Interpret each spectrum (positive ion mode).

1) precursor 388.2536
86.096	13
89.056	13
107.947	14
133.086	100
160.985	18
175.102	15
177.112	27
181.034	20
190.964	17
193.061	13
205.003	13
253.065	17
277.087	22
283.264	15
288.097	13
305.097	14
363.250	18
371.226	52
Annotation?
[M+NH4]+ of C16H34O9, probably Octaethylene glycol, OCCOCCOCCOCCOCCOCCOCCOCCO. Much of the strong signal is not assigned to this ion. Retention 1.9 min.

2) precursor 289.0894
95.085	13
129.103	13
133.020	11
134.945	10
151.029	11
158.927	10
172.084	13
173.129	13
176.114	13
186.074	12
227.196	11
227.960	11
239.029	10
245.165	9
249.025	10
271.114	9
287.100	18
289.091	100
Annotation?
Low-mass fragments fit 95.085 C7H11+. Retention 1.9 min.

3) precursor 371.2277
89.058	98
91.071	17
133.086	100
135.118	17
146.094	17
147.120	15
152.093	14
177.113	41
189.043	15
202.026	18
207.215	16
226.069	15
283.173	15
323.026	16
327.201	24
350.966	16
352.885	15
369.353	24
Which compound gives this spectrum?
Low-mass fragments fit 152.093 C6H10N5+, 133.086 C6H13O3+. Often a marker: 133.086 (polyethylene glycol unit); isomers are possible. Retention 1.9 min.

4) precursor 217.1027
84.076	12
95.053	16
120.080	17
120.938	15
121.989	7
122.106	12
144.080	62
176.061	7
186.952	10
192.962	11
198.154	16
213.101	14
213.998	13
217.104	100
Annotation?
No annotation. Retention 1.9 min.

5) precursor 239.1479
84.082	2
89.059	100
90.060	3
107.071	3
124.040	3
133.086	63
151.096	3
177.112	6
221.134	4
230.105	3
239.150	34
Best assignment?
[M+H]+ of C10H22O6, probably pentaethylene glycol, OCCOCCOCCOCCOCCO. Likely class: Organooxygen compounds. This scan alone may not settle the call. Retention 1.9 min.
Annotated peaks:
  239.150 C10H23O6+ precursor
  177.112 C8H17O4+ from *CCOCCOCCOCCO
  133.086 C6H13O3+ from *CCOCCOCCO
  89.059 C4H9O2+ from *CCOCCO
Structure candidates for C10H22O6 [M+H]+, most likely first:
  0.85 pentaethylene glycol, OCCOCCOCCOCCOCCO
  0.15 not listed

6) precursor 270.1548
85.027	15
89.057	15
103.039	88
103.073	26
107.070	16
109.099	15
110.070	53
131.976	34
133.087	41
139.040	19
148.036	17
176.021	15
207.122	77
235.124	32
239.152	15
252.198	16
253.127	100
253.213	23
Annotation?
Best ion formula, uncertain: C10H24NO7+. Retention 1.9 min.

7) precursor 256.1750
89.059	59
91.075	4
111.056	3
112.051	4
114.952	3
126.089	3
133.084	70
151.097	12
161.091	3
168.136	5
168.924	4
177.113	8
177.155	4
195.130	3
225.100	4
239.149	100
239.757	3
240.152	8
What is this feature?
Tentatively pentaethylene glycol, OCCOCCOCCOCCOCCO (C10H22O6, [M+NH4]+). This ion alone may not settle the call. Retention 1.9 min.
Annotated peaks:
  239.149 C10H23O6+
  151.097 C6H15O4+
  91.075 C4H11O2+
  89.059 C4H9O2+

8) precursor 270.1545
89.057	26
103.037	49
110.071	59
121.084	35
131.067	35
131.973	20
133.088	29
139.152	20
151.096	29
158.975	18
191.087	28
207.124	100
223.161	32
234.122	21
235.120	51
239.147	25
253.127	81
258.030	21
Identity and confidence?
Best ion formula, uncertain: C10H24NO7+. This scan alone may not settle the call. Much of the strong signal is not assigned to this ion. Retention 1.9 min.

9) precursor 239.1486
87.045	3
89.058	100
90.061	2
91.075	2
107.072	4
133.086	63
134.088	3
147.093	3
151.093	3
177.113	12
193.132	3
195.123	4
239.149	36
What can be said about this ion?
The ion is C10H23O6+. This scan alone may not settle the call. Retention 1.9 min.

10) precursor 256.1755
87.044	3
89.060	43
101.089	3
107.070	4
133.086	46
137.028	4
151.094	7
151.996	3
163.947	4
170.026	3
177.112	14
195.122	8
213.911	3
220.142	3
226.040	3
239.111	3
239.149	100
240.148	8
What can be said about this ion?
Tentatively pentaethylene glycol, OCCOCCOCCOCCOCCO (C10H22O6, [M+NH4]+). This ion alone may not settle the call. Retention 1.9 min.
Annotated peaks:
  239.149 C10H23O6+
  195.122 C8H19O5+
  177.112 C8H17O4+
  89.060 C4H9O2+

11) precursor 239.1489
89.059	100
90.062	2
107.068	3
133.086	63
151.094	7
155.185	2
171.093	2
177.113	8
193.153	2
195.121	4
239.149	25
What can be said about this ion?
[M+H]+ of C10H22O6; probably pentaethylene glycol, OCCOCCOCCOCCOCCO or a near isomer. Likely class: Organooxygen compounds. Retention 2.0 min.
Annotated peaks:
  239.149 C10H23O6+ precursor
  133.086 C6H13O3+
  89.059 C4H9O2+
Structure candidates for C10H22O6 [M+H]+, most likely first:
  0.45 pentaethylene glycol, OCCOCCOCCOCCOCCO
  0.55 not listed

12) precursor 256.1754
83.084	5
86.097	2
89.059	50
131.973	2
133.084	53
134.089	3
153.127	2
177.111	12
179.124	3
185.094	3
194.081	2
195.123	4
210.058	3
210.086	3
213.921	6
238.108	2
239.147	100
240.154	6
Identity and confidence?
Tentatively pentaethylene glycol, OCCOCCOCCOCCOCCO (C10H22O6, [M+NH4]+). This ion alone may not settle the call. Retention 2.0 min.
Annotated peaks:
  239.147 C10H23O6+
  177.111 C8H17O4+
  89.059 C4H9O2+
  83.084 C6H11+

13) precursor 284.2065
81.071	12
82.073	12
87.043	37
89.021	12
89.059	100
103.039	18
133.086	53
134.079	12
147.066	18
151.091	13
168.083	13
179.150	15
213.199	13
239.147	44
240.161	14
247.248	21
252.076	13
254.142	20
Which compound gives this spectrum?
Best ion formula, uncertain: C12H30NO6+. Retention 2.0 min.

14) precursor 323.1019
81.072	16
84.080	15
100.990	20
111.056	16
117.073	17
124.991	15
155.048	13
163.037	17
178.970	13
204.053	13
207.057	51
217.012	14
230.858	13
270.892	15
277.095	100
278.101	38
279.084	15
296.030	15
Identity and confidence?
Losses from the precursor: CH2O2 to 277.095. Low-mass fragments fit 84.080 C5H10N+. Often a marker: 84.080 (lysine or pipecolate immonium); isomers are possible. Retention 2.0 min.

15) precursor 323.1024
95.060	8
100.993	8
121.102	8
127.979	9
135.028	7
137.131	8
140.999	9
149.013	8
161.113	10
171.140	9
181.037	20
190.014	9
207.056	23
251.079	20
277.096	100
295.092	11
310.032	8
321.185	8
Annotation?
Best ion formula, uncertain: C18H15N2O4+. Retention 2.0 min.
Annotated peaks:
  277.096 C17H13N2O2+
  251.079 C15H11N2O2+
  181.037 C8H7NO4+•
  95.060 C5H7N2+

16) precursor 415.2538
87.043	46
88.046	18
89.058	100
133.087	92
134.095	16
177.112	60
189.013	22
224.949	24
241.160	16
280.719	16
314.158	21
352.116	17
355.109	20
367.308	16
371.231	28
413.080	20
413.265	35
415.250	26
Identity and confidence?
The ion is C18H39O10+. Much of the strong signal is not assigned to this ion. Retention 2.0 min.

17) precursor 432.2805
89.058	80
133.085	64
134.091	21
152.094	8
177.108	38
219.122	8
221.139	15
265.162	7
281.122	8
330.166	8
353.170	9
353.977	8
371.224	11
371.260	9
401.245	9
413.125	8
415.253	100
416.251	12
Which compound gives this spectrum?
Best ion formula, uncertain: C18H42NO10+. Retention 2.0 min.
Annotated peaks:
  415.253 C18H39O10+
  221.139 C13H19NO2+•
  219.122 C10H19O5+
  133.085 C6H13O3+
  89.058 C4H9O2+

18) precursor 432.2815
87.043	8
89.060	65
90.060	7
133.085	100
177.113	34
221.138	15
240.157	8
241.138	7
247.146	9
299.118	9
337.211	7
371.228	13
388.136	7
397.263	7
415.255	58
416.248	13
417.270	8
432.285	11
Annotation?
Best ion formula, uncertain: C22H39N3NaO4+. This scan alone may not settle the call. Retention 2.1 min.
Annotated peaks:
  432.285 C22H39N3NaO4+ precursor
  415.255 C22H36N2NaO4+
  371.228 C20H32N2NaO3+
  247.146 C19H19+
  87.043 C4H7O2+

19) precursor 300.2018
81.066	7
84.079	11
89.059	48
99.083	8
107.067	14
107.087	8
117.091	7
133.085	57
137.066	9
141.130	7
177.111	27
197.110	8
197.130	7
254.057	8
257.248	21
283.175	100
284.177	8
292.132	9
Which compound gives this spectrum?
Tentatively Hexaethylene glycol, OCCOCCOCCOCCOCCOCCO (C12H26O7, [M+NH4]+). Retention 2.1 min.
Annotated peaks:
  283.175 C12H27O7+
  133.085 C6H13O3+
  117.091 C6H13O2+
  89.059 C4H9O2+
Structure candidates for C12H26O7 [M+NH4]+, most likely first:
  0.56 Hexaethylene glycol, OCCOCCOCCOCCOCCOCCO
  0.44 not listed

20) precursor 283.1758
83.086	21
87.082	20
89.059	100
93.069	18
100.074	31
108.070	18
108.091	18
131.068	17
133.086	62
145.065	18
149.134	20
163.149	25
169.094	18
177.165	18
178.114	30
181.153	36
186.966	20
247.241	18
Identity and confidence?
Best ion formula, uncertain: C12H27O7+. This scan alone may not settle the call. Retention 2.1 min.

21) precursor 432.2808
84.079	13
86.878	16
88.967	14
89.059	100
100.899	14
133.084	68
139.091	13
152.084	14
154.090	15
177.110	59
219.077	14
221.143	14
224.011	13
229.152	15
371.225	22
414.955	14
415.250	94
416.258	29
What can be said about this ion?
Best ion formula, uncertain: C18H42NO10+. Much of the strong signal is not assigned to this ion. Retention 2.1 min.

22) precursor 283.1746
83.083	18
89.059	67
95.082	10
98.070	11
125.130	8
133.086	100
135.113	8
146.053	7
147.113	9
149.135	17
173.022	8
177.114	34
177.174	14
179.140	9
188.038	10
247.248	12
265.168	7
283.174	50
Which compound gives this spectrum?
Tentatively Hexaethylene glycol, OCCOCCOCCOCCOCCOCCO (C12H26O7, [M+H]+). Retention 2.1 min.
Annotated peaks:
  283.174 C12H27O7+ precursor
  133.086 C6H13O3+
  89.059 C4H9O2+
Structure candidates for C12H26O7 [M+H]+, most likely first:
  0.56 Hexaethylene glycol, OCCOCCOCCOCCOCCOCCO
  0.44 not listed

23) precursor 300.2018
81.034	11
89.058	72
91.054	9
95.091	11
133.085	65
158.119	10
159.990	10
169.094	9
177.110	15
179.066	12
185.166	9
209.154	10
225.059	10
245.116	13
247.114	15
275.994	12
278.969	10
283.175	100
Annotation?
Best ion formula, uncertain: C12H30NO7+. This scan alone may not settle the call. Retention 2.1 min.

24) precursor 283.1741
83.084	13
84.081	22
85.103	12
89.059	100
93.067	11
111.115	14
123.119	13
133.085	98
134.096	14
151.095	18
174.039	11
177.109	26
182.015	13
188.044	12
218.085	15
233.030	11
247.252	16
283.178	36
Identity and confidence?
Low-mass fragments fit 133.085 C6H13O3+, 89.059 C4H9O2+. Often a marker: 133.085 (polyethylene glycol unit), 89.059 (polyethylene glycol unit); isomers are possible. Retention 2.1 min.

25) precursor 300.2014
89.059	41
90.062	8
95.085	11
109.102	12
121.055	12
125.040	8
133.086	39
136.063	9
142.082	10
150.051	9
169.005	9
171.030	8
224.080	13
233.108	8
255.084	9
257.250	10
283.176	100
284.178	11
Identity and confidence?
Best ion formula, uncertain: C12H30NO7+. This scan alone may not settle the call. Retention 2.1 min.

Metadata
Source: Homo sapiens
Instrument: maXis
Study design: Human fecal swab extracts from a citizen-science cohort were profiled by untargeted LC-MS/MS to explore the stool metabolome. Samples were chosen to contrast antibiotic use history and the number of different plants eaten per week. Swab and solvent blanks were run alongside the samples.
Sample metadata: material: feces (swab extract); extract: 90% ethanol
Dataset: AMG 500 09202016
